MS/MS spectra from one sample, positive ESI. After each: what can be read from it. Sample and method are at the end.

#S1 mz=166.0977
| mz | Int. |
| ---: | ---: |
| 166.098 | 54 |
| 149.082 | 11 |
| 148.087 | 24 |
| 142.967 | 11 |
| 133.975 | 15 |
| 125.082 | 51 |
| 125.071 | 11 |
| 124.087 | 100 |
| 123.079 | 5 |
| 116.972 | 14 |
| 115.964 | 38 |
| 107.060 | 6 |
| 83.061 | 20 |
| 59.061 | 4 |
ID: Likely formula C8H11N3O ([M+H]+, ion C8H12N3O+). Estimated probability 0.85. RT = 705 s.
Peaks:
  83.061 = C4H7N2+
  107.060 = C6H7N2+
  124.087 = C6H10N3+
  125.071 = C6H9N2O+
  148.087 = C8H10N3+
  166.098 = C8H12N3O+ precursor
Candidates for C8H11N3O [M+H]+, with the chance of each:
  N-(2,5-dimethylpyrimidin-4-yl)acetamide, CC(=O)Nc1nc(C)ncc1C (in silico): 9%
  CC(=O)Nc1cnc(C)nc1C (in silico): 4%
  CC(=O)Nc1nc(C)cnc1C (in silico): 4%
  none of these: 83%

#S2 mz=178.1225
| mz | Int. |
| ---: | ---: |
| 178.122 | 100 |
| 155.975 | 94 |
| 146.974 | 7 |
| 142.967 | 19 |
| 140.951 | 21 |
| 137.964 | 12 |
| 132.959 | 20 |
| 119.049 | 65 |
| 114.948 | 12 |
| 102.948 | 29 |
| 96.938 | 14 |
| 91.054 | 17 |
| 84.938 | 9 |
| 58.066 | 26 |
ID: Ion formula C11H16NO+; adduct and structure open. This scan alone may not settle the call. RT = 708 s

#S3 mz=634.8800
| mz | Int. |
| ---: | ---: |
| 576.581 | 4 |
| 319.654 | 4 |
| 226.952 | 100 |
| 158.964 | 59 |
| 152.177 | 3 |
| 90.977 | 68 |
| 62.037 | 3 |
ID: Likely inorganic or metal-containing ion. Estimated probability 0.80. RT = 708 s

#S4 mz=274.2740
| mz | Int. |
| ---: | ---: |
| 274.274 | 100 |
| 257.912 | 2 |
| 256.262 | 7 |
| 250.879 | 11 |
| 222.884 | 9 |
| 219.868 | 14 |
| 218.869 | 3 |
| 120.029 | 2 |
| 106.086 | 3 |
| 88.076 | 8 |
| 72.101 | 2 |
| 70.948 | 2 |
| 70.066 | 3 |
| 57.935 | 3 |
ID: Ion formula C16H36NO2+; adduct and structure open. RT = 710 s

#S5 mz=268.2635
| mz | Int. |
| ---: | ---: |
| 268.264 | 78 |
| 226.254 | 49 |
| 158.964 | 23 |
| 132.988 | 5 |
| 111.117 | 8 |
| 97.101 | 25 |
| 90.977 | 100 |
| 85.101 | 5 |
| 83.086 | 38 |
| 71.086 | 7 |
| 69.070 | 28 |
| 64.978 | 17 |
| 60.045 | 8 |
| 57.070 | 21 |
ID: Ion formula probably C17H34NO+. Estimated probability 0.80. RT = 707 s.
Peaks:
  57.070 = C4H9+
  60.045 = C2H6NO+
  69.070 = C5H9+
  71.086 = C5H11+
  83.086 = C6H11+
  85.101 = C6H13+
  97.101 = C7H13+
  111.117 = C8H15+
  226.254 = C15H32N+
  268.264 = C17H34NO+ precursor
Candidates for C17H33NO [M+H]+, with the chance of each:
  N-[(E)-pentadec-2-enyl]acetamide, CCCCCCCCCCCCC=CCNC(C)=O: 37%
  none of these: 63%

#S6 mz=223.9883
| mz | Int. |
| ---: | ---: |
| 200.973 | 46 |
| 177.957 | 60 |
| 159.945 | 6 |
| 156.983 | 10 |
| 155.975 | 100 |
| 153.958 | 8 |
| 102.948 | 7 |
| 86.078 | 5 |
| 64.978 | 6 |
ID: Likely inorganic or metal-containing ion. Estimated probability 0.80. RT = 708 s

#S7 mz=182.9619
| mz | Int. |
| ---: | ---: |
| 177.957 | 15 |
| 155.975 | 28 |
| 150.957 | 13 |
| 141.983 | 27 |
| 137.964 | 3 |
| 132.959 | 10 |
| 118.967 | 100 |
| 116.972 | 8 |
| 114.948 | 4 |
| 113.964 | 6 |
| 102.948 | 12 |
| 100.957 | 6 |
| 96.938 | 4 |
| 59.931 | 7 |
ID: Likely inorganic or metal-containing ion. Estimated probability 0.80. RT = 710 s

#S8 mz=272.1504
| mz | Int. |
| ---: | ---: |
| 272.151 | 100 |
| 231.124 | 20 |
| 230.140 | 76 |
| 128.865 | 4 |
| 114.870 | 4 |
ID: Ion formula probably C14H18N5O+. This scan alone may not settle the call. Estimated probability 0.71. RT = 705 s.
Peaks:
  230.140 = C12H16N5+
  231.124 = C12H15N4O+
  272.151 = C14H18N5O+ precursor

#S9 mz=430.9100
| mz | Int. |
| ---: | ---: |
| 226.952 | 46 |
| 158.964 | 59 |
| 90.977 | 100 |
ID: Likely inorganic or metal-containing ion. Estimated probability 0.80. RT = 707 s

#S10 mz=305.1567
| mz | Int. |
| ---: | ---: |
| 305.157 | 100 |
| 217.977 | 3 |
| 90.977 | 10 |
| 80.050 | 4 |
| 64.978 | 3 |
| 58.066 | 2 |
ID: By mass alone: 80.050 C5H6N+, 58.066 C3H8N+. No formula scored well. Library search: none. RT = 706 s

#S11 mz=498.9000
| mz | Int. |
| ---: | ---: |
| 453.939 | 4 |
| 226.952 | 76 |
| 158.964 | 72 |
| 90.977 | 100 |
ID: Probably not a sample metabolite as such: salt cluster ion, C7H3O10F6Na6+. Estimated probability 0.96. RT = 709 s

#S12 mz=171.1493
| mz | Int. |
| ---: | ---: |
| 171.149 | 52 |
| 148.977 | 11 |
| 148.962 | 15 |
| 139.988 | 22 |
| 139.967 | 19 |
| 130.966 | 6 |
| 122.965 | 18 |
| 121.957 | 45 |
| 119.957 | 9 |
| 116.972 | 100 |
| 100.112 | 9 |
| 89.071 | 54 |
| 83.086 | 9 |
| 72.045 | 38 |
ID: Likely formula C9H18N2O ([M+H]+, ion C9H19N2O+). Much of the strong signal is not assigned to this ion. RT = 710 s

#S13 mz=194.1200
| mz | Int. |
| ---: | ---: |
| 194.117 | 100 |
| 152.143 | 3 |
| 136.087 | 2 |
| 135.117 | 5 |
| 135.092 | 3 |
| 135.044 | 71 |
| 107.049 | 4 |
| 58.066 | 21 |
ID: Likely formula C11H15NO2 ([M+H]+, ion C11H16NO2+). Estimated probability 0.86. RT = 707 s.
Peaks:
  58.066 = C3H8N+
  107.049 = C7H7O+
  135.044 = C8H7O2+
  135.117 = C10H15+
  194.117 = C11H16NO2+ precursor
Candidates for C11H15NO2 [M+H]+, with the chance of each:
  Butyl 4-aminobenzoate, CCCCOC(=O)c1ccc(N)cc1: 35%
  pentyl pyridine-4-carboxylate, CCCCCOC(=O)c1ccncc1: 4%
  none of these: 61%

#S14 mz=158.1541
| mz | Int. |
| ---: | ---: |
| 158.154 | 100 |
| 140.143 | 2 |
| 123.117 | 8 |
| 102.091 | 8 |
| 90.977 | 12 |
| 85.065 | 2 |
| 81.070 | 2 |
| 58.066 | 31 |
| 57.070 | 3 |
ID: Likely 2,2,6,6-Tetramethyl-4-piperidinol, CC1(C)CC(O)CC(C)(C)N1 (C9H19NO, [M+H]+). Estimated probability 0.76. RT = 704 s.
Peaks:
  57.070 = C4H9+
  58.066 = C3H8N+
  81.070 = C6H9+
  85.065 = C5H9O+
  102.091 = C5H12NO+
  123.117 = C9H15+
  140.143 = C9H18N+
  158.154 = C9H20NO+ precursor
Candidates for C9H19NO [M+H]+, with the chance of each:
  2,2,6,6-Tetramethyl-4-piperidinol, CC1(C)CC(O)CC(C)(C)N1: 76%
  none of these: 24%

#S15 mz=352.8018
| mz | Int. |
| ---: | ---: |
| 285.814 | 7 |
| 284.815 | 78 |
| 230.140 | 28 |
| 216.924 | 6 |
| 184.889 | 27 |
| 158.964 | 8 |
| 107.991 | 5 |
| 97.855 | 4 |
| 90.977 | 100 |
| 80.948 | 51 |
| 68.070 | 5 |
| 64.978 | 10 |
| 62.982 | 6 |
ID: Likely inorganic or metal-containing ion. Estimated probability 0.80. RT = 706 s

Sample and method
Species: Mus musculus
MS platform: Q Exactive
Study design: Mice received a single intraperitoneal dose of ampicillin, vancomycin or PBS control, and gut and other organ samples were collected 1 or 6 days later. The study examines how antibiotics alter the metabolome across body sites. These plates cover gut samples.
Material: gallbladder
Method: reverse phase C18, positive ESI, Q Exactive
Extract: methanol-water (1:1)
Dataset: ABX 3D Mouse Plates 1-16
Keywords: 3DMouse
